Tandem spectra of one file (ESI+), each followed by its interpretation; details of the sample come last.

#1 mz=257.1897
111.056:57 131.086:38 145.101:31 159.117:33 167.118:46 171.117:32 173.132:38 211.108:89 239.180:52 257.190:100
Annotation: Precursor loses H2O to 239.180. Fragments with one fitting formula: 173.132 C13H17+, 171.117 C13H15+, 159.117 C12H15+, 145.101 C11H13+, 131.086 C10H11+. Observed at 9.8 min.

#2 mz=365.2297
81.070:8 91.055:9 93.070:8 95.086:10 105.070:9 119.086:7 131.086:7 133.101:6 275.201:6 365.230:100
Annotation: Fragments with one fitting formula: 133.101 C10H13+, 131.086 C10H11+, 119.086 C9H11+, 105.070 C8H9+, 95.086 C7H11+, 93.070 C7H9+, 91.055 C7H7+, 81.070 C6H9+. Possible markers: 91.055 (benzyl or tropylium). Observed at 9.8 min.

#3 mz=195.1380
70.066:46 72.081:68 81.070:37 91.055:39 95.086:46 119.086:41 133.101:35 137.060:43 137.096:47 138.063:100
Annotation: Fragments with one fitting formula: 137.096 C9H13O+, 133.101 C10H13+, 119.086 C9H11+, 95.086 C7H11+, 91.055 C7H7+, 81.070 C6H9+. Possible markers: 91.055 (benzyl or tropylium). Observed at 9.8 min.

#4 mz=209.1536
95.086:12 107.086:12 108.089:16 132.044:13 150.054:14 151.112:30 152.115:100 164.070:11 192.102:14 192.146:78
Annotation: C13H21O2+; most likely C13H20O2 as [M+H]+. No structure assigned. Some main peaks are unassigned, so the spectrum may be mixed. Observed at 9.8 min.

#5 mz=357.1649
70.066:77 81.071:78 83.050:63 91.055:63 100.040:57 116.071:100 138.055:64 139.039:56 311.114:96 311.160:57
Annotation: Precursor loses CH2O2 to 311.160. Fragments with one fitting formula: 139.039 C7H7O3+, 138.055 C7H8NO2+, 116.071 C5H10NO2+, 100.040 C4H6NO2+, 91.055 C7H7+, 83.050 C5H7O+. Possible markers: 91.055 (benzyl or tropylium). Observed at 9.8 min.

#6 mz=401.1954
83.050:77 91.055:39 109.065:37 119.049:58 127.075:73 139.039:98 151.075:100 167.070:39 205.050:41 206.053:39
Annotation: Fragments with one fitting formula: 139.039 C7H7O3+, 127.075 C7H11O2+, 109.065 C7H9O+, 91.055 C7H7+, 83.050 C5H7O+. Possible markers: 91.055 (benzyl or tropylium). Observed at 9.9 min.

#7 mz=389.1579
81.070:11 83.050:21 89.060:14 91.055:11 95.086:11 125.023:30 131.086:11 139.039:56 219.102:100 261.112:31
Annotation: Fragments with one fitting formula: 139.039 C7H7O3+, 131.086 C10H11+, 125.023 C6H5O3+, 95.086 C7H11+, 91.055 C7H7+, 89.060 C4H9O2+, 83.050 C5H7O+, 81.070 C6H9+. Observed at 9.9 min.

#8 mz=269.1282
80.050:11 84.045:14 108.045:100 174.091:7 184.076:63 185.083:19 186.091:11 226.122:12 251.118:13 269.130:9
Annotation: Probably not a sample metabolite as such: calcium adduct ion, CaC10H24NO3Na+. (p = 0.53). Observed at 9.9 min.

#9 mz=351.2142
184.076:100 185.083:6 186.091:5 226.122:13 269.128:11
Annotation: No confident match or formula. Observed at 9.9 min.

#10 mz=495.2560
70.066:9[C4H8N+] 83.050:11[C5H7O+] 139.039:12[C7H7O3+] 185.042:13 244.063:10 263.082:13[C16H11N2O2+] 309.088:11 333.204:16[C16H25N6O2+] 364.128:9 495.255:100[C22H35N6O7+ precursor]
Annotation: Best ion formula, uncertain: C22H35N6O7+. The call may need more than this one scan. (p = 0.53). Observed at 9.9 min.
Chance of each structure for C22H34N6O7 [M+H]+: NCC(=O)N1CCCC1C(=O)N1CCCC1C(=O)N1CCCC1C(=O)NC(CCC(N)=O)C(=O)O (in silico) (0.10); none of these (0.90)

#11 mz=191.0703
79.055:20[C6H7+] 91.055:61[C7H7+] 93.070:19[C7H9+] 105.070:64[C8H9+] 119.086:71[C9H11+] 133.065:14[C9H9O+] 133.101:100 147.117:29 165.055:33[C9H9O3+] 175.112:20
Annotation: Composition C11H11O3+; not identified further. (p = 1.00). Observed at 9.9 min.

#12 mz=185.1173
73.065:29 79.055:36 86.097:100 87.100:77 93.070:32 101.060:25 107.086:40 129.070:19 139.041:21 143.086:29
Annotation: Fragments with one fitting formula: 107.086 C8H11+, 101.060 C5H9O2+, 93.070 C7H9+, 79.055 C6H7+. Observed at 9.9 min.

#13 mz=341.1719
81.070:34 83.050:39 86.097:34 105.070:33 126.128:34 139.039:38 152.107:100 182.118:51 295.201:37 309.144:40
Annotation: Fragments with one fitting formula: 152.107 C9H14NO+, 139.039 C7H7O3+, 126.128 C8H16N+, 105.070 C8H9+, 86.097 C5H12N+, 83.050 C5H7O+, 81.070 C6H9+. Possible markers: 86.097 (leucine or isoleucine immonium). Observed at 9.9 min.

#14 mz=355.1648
81.070:4[C6H9+] 144.081:4[C10H10N+] 158.096:23[C11H12N+] 170.045:11[C7H8NO4+] 184.076:8[C12H10NO+] 196.097:7[C10H14NO3+] 200.143:13[C14H18N+] 243.149:24[C15H19N2O+] 271.144:100[C16H19N2O2+]
Annotation: Best ion formula, uncertain: C20H23N2O4+. (p = 0.66). Observed at 10.0 min.
Chance of each structure for C20H22N2O4 [M+H]+: CC(=O)CC(=O)N1C(=O)C2C3C(=O)N(C)c4cccc(c43)CC2C1(C)C (in silico) (0.08); Asperorydine H, CNc1cccc2c1C(=O)C1C3C(O)=C(C(C)=O)C(=O)N3C(C)(C)C1C2 (0.03); none of these (0.89)

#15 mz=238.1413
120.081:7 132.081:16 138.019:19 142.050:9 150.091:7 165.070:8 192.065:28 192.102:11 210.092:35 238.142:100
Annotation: Best ion formula, uncertain: C11H21NNaO3+. This ion alone may not settle the call. Observed at 10.0 min.

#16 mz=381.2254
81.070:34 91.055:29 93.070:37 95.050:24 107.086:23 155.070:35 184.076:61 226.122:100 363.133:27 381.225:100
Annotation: Fragments with one fitting formula: 155.070 C8H11O3+, 107.086 C8H11+, 95.050 C6H7O+, 93.070 C7H9+, 91.055 C7H7+, 81.070 C6H9+. Possible markers: 91.055 (benzyl or tropylium). Observed at 10.0 min.

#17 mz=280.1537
95.086:14[C7H11+] 101.060:44[C5H9O2+] 110.060:34[C6H8NO+] 120.081:100[C8H10N+] 124.039:38[C6H6NO2+] 138.055:12[C7H8NO2+] 166.086:36[C9H12NO2+] 234.058:15 262.180:43 280.155:41[C15H22NO4+ precursor]
Annotation: Best ion formula, uncertain: C15H22NO4+. Likely class: Carboxylic acids and derivatives. (p = 0.51). Observed at 10.0 min.

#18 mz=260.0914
120.081:11[C8H10N+] 124.039:100[C6H6NO2+] 138.055:32[C7H8NO2+] 150.055:15[C8H8NO2+] 166.086:23 188.106:8 192.102:16 202.086:13[C12H12NO2+] 204.102:12[C12H14NO2+] 216.103:20[C13H14NO2+]
Annotation: Best ion formula, uncertain: C14H14NO4+. (p = 0.60). Observed at 10.0 min.

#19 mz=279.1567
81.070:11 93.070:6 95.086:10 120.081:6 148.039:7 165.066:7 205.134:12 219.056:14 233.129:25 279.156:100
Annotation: Fragments with one fitting formula: 120.081 C8H10N+, 95.086 C7H11+, 93.070 C7H9+, 81.070 C6H9+. Possible markers: 120.081 (phenylalanine immonium). Observed at 10.1 min.

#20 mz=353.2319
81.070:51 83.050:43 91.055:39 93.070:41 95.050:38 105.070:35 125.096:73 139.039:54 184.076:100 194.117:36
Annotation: Fragments with one fitting formula: 139.039 C7H7O3+, 125.096 C8H13O+, 105.070 C8H9+, 95.050 C6H7O+, 93.070 C7H9+, 91.055 C7H7+, 83.050 C5H7O+, 81.070 C6H9+. Possible markers: 91.055 (benzyl or tropylium). Observed at 10.1 min.

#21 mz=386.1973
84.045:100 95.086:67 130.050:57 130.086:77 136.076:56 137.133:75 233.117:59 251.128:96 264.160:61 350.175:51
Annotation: Ranked ion formulas (unconfirmed): C22H28NO5+ (score 0.74, explains 91%). Assuming C22H28NO5+: main product ions: 350.175 C22H24NO3+, 264.160 C15H22NO3+, 251.128 C14H19O4+, 233.117 C14H17O3+, 137.133 C10H17+, 136.076 C8H10NO+, 130.086 C6H12NO2+, 130.050 C5H8NO3+, 95.086 C7H11+, 84.045 C4H6NO+. Observed at 10.1 min.

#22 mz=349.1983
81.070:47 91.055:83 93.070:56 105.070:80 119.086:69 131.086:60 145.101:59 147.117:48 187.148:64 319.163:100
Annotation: Fragments with one fitting formula: 147.117 C11H15+, 145.101 C11H13+, 131.086 C10H11+, 119.086 C9H11+, 105.070 C8H9+, 93.070 C7H9+, 91.055 C7H7+, 81.070 C6H9+. Possible markers: 91.055 (benzyl or tropylium). Observed at 10.1 min.

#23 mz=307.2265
79.055:53[C6H7+] 81.070:100[C6H9+] 91.055:45[C7H7+] 93.070:76[C7H9+] 95.086:64[C7H11+] 107.086:55[C8H11+] 109.101:42[C8H13+] 121.101:51[C9H13+] 149.132:40[C11H17+] 263.082:40
Annotation: Tentatively the lipid MG 16:3 (C19H32O4, [M+H-H2O]+). (p = 0.56). Observed at 10.1 min.

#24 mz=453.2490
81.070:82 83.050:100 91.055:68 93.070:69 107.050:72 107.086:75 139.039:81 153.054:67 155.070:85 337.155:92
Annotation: Ranked ion formulas (unconfirmed): C25H33N4O4+ (score 0.08, explains 100%). Fragments with one fitting formula: 155.070 C8H11O3+, 153.054 C8H9O3+, 139.039 C7H7O3+, 107.086 C8H11+, 107.050 C7H7O+, 93.070 C7H9+, 91.055 C7H7+, 83.050 C5H7O+, 81.070 C6H9+. Possible markers: 91.055 (benzyl or tropylium). Observed at 10.2 min.

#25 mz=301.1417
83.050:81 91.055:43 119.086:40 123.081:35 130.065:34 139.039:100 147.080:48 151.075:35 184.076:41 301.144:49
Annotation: Fragments with one fitting formula: 147.080 C10H11O+, 139.039 C7H7O3+, 130.065 C9H8N+, 123.081 C8H11O+, 119.086 C9H11+, 91.055 C7H7+, 83.050 C5H7O+. Possible markers: 130.065 (indole methylene), 91.055 (benzyl or tropylium). Observed at 10.2 min.

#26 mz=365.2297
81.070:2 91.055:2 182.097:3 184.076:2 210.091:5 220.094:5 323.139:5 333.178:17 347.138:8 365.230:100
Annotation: Fragments with one fitting formula: 91.055 C7H7+, 81.070 C6H9+. Observed at 10.2 min.

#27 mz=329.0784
177.054:100[C10H9O3+] 205.049:38[C11H9O4+] 207.065:61[C11H11O4+] 219.065:31[C12H11O4+] 233.081:58[C13H13O4+] 235.060:64[C12H11O5+] 257.081:48[C15H13O4+] 283.060:38 293.057:32[C15H14ClO4+] 311.068:41[C15H16ClO5+]
Annotation: Tentatively Peyroisocoumarin A, COc1cc(O)c2c(=O)oc(CC(O)C(Cl)C(C)O)cc2c1 or a related isomer (C15H17ClO6, [M+H]+). (p = 0.52). Observed at 10.2 min.
Chance of each structure for C15H17ClO6 [M+H]+: Peyroisocoumarin A, COc1cc(O)c2c(=O)oc(CC(O)C(Cl)C(C)O)cc2c1 (0.41); COc1cc(O)c2c(=O)oc(CC(O)CC(O)CCl)cc2c1 (in silico) (0.03); none of these (0.56)

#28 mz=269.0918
81.070:4 185.071:28[C11H9N2O+] 223.086:100[C14H11N2O+] 251.081:60[C15H11N2O2+] 269.092:62[C15H13N2O3+ precursor]
Annotation: Tentatively 4-oxo-4-(9H-pyrido[3,4-b]indol-1-yl)butanoic acid, O=C(O)CCC(=O)c1nccc2c1[nH]c1ccccc12 (C15H12N2O3, [M+H]+). (p = 0.53). Observed at 10.2 min.
Chance of each structure for C15H12N2O3 [M+H]+: 4-oxo-4-(9H-pyrido[3,4-b]indol-1-yl)butanoic acid, O=C(O)CCC(=O)c1nccc2c1[nH]c1ccccc12 (0.53); none of these (0.47)

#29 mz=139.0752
71.050:10[C4H7O+] 79.055:26[C6H7+] 81.034:10[C5H5O+] 81.070:98[C6H9+] 94.042:100[C6H6O+•] 95.050:20[C6H7O+] 95.086:85[C7H11+] 115.054:17 123.044:27[C7H7O2+] 123.081:21
Annotation: C8H11O2+; most likely C8H10O2 as [M+H]+. No structure assigned. (p = 0.76). Observed at 10.3 min.

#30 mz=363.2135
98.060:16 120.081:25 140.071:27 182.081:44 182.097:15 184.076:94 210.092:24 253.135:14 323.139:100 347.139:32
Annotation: Fragments with one fitting formula: 140.071 C7H10NO2+, 120.081 C8H10N+, 98.060 C5H8NO+. Possible markers: 120.081 (phenylalanine immonium). Observed at 10.3 min.

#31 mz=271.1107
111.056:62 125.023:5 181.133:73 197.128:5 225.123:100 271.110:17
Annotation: Ranked ion formulas (unconfirmed): C12H19N2O3S+ (score 0.47, explains 89%). Fragments with one fitting formula: 125.023 C6H5O3+, 111.056 C5H7N2O+. Observed at 10.3 min.

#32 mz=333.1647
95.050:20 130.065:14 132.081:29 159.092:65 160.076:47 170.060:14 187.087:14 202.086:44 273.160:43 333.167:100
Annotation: Ranked ion formulas (unconfirmed): C14H25N2O7+ (score 0.10, explains 84%). Fragments with one fitting formula: 160.076 C10H10NO+, 159.092 C10H11N2+, 132.081 C9H10N+, 130.065 C9H8N+, 95.050 C6H7O+. Possible markers: 159.092 (tryptophan immonium), 130.065 (indole methylene). Observed at 10.3 min.

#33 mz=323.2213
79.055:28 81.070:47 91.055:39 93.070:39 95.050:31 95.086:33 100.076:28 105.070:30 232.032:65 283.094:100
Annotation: Fragments with one fitting formula: 105.070 C8H9+, 100.076 C5H10NO+, 95.086 C7H11+, 95.050 C6H7O+, 93.070 C7H9+, 91.055 C7H7+, 81.070 C6H9+, 79.055 C6H7+. Possible markers: 91.055 (benzyl or tropylium). Observed at 10.3 min.

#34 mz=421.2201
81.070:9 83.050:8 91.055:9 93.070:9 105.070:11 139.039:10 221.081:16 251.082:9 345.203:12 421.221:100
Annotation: Fragments with one fitting formula: 139.039 C7H7O3+, 105.070 C8H9+, 93.070 C7H9+, 91.055 C7H7+, 83.050 C5H7O+, 81.070 C6H9+. Possible markers: 91.055 (benzyl or tropylium). Observed at 10.3 min.

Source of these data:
Study organism: Streptomyces
Instrument: Q Exactive
Sample: extract: methanol; genotype: wild type
Study: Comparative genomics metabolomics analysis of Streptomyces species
Tags: Clavulanic acid, Streptomyces, Microbial metabolomics
Repository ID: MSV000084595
